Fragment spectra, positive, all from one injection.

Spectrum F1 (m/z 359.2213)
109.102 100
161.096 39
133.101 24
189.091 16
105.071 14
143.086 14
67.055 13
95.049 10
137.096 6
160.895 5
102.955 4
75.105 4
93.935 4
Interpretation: Likely formula C22H30O4 ([M+H]+, ion C22H31O4+). Estimated probability 0.70. It comes off at 518 s.
Assigned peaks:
  67.055 C5H7+
  95.049 C6H7O+
  105.071 C8H9+
  109.102 C8H13+
  133.101 C10H13+
  137.096 C9H13O+
  143.086 C11H11+
  161.096 C11H13O+
  189.091 C12H13O2+

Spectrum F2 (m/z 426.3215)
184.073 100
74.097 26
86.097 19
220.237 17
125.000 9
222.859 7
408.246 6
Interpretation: Fragments with one fitting formula: 86.097 C5H12N+, 74.097 C4H12N+. No formula scored well. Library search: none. It comes off at 430 s.

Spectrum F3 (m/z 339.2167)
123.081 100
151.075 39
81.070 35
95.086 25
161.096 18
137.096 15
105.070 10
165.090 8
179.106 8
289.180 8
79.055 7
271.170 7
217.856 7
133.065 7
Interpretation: Likely formula C19H30O5 ([M+H]+, ion C19H31O5+). Estimated probability 0.72. It comes off at 475 s.
Assigned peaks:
  79.055 C6H7+
  81.070 C6H9+
  95.086 C7H11+
  105.070 C8H9+
  123.081 C8H11O+
  133.065 C9H9O+
  137.096 C9H13O+
  151.075 C9H11O2+
  161.096 C11H13O+
  271.170 C18H23O2+ (CH8O3 lost)
  289.180 C18H25O3+ (CH6O2 lost)

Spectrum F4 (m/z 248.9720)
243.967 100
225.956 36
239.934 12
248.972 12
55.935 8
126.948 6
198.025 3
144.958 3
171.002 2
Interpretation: Reads as inorganic or metal-containing ion. Estimated probability 0.80. It comes off at 187 s.

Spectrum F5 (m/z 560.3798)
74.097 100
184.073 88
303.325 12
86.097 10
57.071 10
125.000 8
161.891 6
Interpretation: Fragments with one fitting formula: 86.097 C5H12N+, 74.097 C4H12N+, 57.071 C4H9+. No formula scored well. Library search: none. It comes off at 481 s.

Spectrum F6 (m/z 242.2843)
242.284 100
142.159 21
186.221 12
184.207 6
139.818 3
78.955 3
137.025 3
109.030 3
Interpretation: [M]+ of C16H36N, probably Tetrabutylammonium, CCCC[N+](CCCC)(CCCC)CCCC. This scan alone may not settle the call. Estimated probability 0.90. It comes off at 347 s.
Assigned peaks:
  142.159 C9H20N+
  184.207 C12H26N+ (C4H10 lost)
  242.284 C16H36N+ precursor
Structure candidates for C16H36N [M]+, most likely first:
  Tetrabutylammonium, CCCC[N+](CCCC)(CCCC)CCCC (90%)
  not listed (10%)

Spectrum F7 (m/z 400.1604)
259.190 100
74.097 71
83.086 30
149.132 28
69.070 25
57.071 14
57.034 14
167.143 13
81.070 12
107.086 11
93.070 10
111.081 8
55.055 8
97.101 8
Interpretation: Fragments with one fitting formula: 111.081 C7H11O+, 107.086 C8H11+, 97.101 C7H13+, 93.070 C7H9+, 83.086 C6H11+, 81.070 C6H9+, 74.097 C4H12N+, 69.070 C5H9+, 57.071 C4H9+, 57.034 C3H5O+, 55.055 C4H7+. Tentative formulas, best first: C19H30NO4S2+ (score 0.31, explains 73%). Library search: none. It comes off at 271 s.

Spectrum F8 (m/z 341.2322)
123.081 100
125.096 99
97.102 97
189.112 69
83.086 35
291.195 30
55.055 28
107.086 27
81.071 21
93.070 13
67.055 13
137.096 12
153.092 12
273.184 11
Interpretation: Tentatively the lipid FA 18:3;O3 methyl ester (C19H32O5, [M+H]+). Estimated probability 0.55. It comes off at 498 s.
Assigned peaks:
  55.055 C4H7+
  67.055 C5H7+
  81.071 C6H9+
  83.086 C6H11+
  93.070 C7H9+
  97.102 C7H13+
  107.086 C8H11+
  123.081 C8H11O+
  125.096 C8H13O+
  137.096 C9H13O+
  153.092 C9H13O2+
  189.112 C9H17O4+

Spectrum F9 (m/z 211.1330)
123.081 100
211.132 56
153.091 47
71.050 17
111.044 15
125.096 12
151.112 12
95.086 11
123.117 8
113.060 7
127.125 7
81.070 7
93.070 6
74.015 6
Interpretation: Likely formula C12H18O3 ([M+H]+, ion C12H19O3+). Estimated probability 0.79. It comes off at 410 s.
Assigned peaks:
  71.050 C4H7O+
  81.070 C6H9+
  93.070 C7H9+
  95.086 C7H11+
  111.044 C6H7O2+
  113.060 C6H9O2+ (C6H10O lost)
  123.081 C8H11O+ (C4H8O2 lost)
  123.117 C9H15+ (C3H4O3 lost)
  125.096 C8H13O+ (C4H6O2 lost)
  151.112 C10H15O+ (C2H4O2 lost)
  153.091 C9H13O2+ (C3H6O lost)
  211.132 C12H19O3+ precursor

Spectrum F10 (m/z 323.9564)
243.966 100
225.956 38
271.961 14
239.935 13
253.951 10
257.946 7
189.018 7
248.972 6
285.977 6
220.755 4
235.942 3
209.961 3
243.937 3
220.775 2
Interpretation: Reads as inorganic or metal-containing ion. Estimated probability 0.65. It comes off at 187 s.

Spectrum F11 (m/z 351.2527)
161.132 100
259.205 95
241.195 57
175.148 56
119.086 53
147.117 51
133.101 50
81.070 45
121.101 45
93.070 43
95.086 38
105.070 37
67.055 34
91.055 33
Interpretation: Probably MG 18:4, C21H34O4, as [M+H]+. Estimated probability 0.71. It comes off at 530 s.
Assigned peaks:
  67.055 C5H7+
  81.070 C6H9+
  91.055 C7H7+
  93.070 C7H9+
  95.086 C7H11+
  105.070 C8H9+
  119.086 C9H11+
  121.101 C9H13+
  133.101 C10H13+
  147.117 C11H15+
  161.132 C12H17+
  175.148 C13H19+

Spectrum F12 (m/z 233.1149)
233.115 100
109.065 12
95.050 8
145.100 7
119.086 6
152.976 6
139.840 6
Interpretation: Best ion formula, uncertain: C12H18NaO3+. Estimated probability 0.74. It comes off at 363 s.
Assigned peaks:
  95.050 C6H7O+
  109.065 C7H9O+
  119.086 C9H11+
  233.115 C12H18NaO3+ precursor
Structure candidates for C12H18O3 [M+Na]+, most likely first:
  (4-oxo-5-pentylcyclopent-2-en-1-yl) acetate, CCCCCC1C(=O)C=CC1OC(C)=O (6%)
  CC(=O)OC1C(O)C2C=CC1(C)C2(C)C (in silico) (4%)
  not listed (90%)

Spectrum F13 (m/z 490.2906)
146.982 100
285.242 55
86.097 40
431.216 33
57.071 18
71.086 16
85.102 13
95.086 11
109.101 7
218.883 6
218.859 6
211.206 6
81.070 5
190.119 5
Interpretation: Tentatively the lipid LPC 14:0 (C22H46NO7P, [M+Na]+). Estimated probability 0.66. It comes off at 543 s.
Assigned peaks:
  57.071 C4H9+
  71.086 C5H11+
  81.070 C6H9+
  85.102 C6H13+
  86.097 C5H12N+
  95.086 C7H11+
  109.101 C8H13+
  146.982 C2H5NaO4P+
  211.206 C14H27O+
  285.242 C17H33O3+

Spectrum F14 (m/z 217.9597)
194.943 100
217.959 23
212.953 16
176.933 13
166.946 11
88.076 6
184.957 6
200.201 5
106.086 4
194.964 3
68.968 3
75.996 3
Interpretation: Reads as inorganic or metal-containing ion. Estimated probability 0.80. It comes off at 238 s.

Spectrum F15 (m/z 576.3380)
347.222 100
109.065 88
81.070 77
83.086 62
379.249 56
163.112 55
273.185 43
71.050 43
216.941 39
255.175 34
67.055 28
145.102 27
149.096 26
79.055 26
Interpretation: Best ion formula, uncertain: C28H50NO11+. Estimated probability 0.53. It comes off at 464 s.
Assigned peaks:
  67.055 C5H7+
  71.050 C4H7O+
  79.055 C6H7+
  81.070 C6H9+
  83.086 C6H11+
  109.065 C7H9O+
  145.102 C11H13+
  149.096 C10H13O+
  163.112 C11H15O+
  255.175 C18H23O+
  273.185 C18H25O2+
  379.249 C22H35O5+

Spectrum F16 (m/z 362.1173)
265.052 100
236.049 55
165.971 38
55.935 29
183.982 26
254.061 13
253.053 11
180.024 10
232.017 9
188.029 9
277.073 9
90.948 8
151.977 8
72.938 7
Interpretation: Tentative formulas, best first: C17H20N3O4S+ (score 0.58, explains 68%). Top candidate: [M+H]+ of C17H19N3O4S. Assuming C17H20N3O4S+: main product ions: 254.061 C10H12N3O3S+, 236.049 C10H10N3O2S+, 232.017 C10H6N3O2S+, 180.024 C7H6N3OS+. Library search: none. It comes off at 536 s.

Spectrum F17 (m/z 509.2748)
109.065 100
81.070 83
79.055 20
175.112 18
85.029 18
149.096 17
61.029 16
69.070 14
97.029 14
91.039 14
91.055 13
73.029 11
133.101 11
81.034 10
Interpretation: Best ion formula, uncertain: C27H41O9+. Estimated probability 0.80. It comes off at 463 s.
Assigned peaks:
  61.029 C2H5O2+
  69.070 C5H9+
  73.029 C3H5O2+
  79.055 C6H7+
  81.034 C5H5O+
  81.070 C6H9+
  85.029 C4H5O2+
  91.039 C3H7O3+
  91.055 C7H7+
  97.029 C5H5O2+
  109.065 C7H9O+
  133.101 C10H13+
  149.096 C10H13O+
  175.112 C12H15O+

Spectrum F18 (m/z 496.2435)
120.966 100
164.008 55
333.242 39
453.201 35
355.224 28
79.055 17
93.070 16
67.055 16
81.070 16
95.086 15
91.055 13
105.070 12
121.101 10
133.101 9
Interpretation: The ion is C23H40NNaO7P+. Likely class: Glycerophospholipids. Estimated probability 0.96. It comes off at 526 s.
Assigned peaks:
  67.055 C5H7+
  79.055 C6H7+
  81.070 C6H9+
  91.055 C7H7+
  93.070 C7H9+
  95.086 C7H11+
  105.070 C8H9+
  121.101 C9H13+
  133.101 C10H13+
  164.008 C2H8NNaO4P+
  333.242 C19H34NaO3+
  355.224 C21H32NaO3+

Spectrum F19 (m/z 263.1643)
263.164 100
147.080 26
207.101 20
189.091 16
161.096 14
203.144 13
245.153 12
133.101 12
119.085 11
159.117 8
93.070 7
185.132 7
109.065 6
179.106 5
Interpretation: The ion is C16H23O3+. Estimated probability 1.00. It comes off at 450 s.
Assigned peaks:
  93.070 C7H9+
  109.065 C7H9O+
  119.085 C9H11+
  133.101 C10H13+
  159.117 C12H15+
  161.096 C11H13O+
  185.132 C14H17+ (C2H6O3 lost)
  189.091 C12H13O2+ (C4H10O lost)
  203.144 C14H19O+ (C2H4O2 lost)
  263.164 C16H23O3+ precursor

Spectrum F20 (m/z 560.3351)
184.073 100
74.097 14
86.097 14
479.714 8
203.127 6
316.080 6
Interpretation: Tentatively the lipid LPC 20:4;O (C28H50NO8P, [M+H]+). Estimated probability 0.61. It comes off at 482 s.
Assigned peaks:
  74.097 C4H12N+
  86.097 C5H12N+
  184.073 C5H15NO4P+

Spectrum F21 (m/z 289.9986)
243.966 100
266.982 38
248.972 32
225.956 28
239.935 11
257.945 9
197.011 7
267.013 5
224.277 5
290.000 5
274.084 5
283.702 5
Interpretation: Reads as inorganic or metal-containing ion. Estimated probability 0.80. It comes off at 188 s.

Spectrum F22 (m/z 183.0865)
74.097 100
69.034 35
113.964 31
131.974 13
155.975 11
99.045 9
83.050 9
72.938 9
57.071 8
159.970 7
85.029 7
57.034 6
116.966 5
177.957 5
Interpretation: The ion is C6H15O6+. Much of the strong signal is not assigned to this ion. It comes off at 147 s.

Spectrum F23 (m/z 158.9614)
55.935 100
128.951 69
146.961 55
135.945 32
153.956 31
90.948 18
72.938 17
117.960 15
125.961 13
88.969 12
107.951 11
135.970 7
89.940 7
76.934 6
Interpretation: Reads as inorganic or metal-containing ion. Estimated probability 0.80. It comes off at 519 s.

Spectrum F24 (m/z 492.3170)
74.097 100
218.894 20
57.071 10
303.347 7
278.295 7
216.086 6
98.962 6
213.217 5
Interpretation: Fragments with one fitting formula: 74.097 C4H12N+. Tentative formulas, best first: C24H46NO9+ (score 0.17, explains 33%). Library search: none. It comes off at 408 s.

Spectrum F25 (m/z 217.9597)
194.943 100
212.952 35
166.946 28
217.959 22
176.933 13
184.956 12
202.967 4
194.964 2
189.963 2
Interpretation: Reads as inorganic or metal-containing ion. Estimated probability 0.80. It comes off at 178 s.

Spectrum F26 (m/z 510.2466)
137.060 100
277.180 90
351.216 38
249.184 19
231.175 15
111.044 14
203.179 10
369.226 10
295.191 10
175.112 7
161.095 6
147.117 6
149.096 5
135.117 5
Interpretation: Fragments with one fitting formula: 147.117 C11H15+, 135.117 C10H15+, 111.044 C6H7O2+. No formula scored well. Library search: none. It comes off at 353 s.

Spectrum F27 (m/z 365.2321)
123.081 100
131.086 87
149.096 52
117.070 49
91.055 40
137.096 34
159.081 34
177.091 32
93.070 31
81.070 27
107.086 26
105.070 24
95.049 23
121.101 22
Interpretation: Tentatively the lipid FA 20:5;O3 methyl ester (C21H32O5, [M+H]+). Estimated probability 0.50. It comes off at 531 s.
Assigned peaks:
  81.070 C6H9+
  91.055 C7H7+
  93.070 C7H9+
  95.049 C6H7O+
  105.070 C8H9+
  107.086 C8H11+
  117.070 C9H9+
  121.101 C9H13+
  123.081 C8H11O+
  131.086 C10H11+
  137.096 C9H13O+
  149.096 C10H13O+
  159.081 C11H11O+
  177.091 C11H13O2+

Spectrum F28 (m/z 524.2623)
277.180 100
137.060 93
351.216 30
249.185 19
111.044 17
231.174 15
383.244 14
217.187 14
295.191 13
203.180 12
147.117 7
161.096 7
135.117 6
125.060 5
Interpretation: Neutral losses: C2H8NO4P to 383.244. Fragments with one fitting formula: 161.096 C11H13O+, 147.117 C11H15+, 135.117 C10H15+, 125.060 C7H9O2+, 111.044 C6H7O2+. No formula scored well. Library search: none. It comes off at 415 s.

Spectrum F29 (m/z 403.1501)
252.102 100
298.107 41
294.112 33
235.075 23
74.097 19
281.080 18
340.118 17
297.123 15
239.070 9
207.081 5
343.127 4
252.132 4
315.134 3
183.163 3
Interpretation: Best ion formula, uncertain: C20H23N2O7+. Estimated probability 0.69. It comes off at 158 s.
Assigned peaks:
  74.097 C4H12N+
  207.081 C15H11O+
  252.102 C16H14NO2+
  340.118 C19H18NO5+ (CH5NO2 lost)
Structure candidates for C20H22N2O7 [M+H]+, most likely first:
  CC(=O)NC(Cc1ccc(O)c(-c2cc(CC(N)C(=O)O)ccc2O)c1)C(=O)O (in silico) (12%)
  not listed (88%)

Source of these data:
Species: Saccharina latissima
Mass spectrometer: Q Exactive HF
Preparation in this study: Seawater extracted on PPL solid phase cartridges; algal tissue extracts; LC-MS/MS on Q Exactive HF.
Run details: material: algal tissue extract; setting: kelp forest site 1
Data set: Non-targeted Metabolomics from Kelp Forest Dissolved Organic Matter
